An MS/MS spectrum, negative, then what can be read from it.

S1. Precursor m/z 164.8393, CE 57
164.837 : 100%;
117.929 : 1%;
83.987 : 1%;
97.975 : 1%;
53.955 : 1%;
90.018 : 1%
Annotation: Reads as inorganic or metal-containing ion. The spectrum may be mixed. RT 6.7 min.

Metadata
Acquired on: Thermo Q Exactive HF hybrid Orbitrap
Study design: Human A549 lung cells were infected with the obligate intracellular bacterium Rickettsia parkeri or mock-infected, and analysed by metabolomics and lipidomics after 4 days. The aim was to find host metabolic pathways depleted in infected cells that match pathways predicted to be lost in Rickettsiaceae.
Run type: blank
Project: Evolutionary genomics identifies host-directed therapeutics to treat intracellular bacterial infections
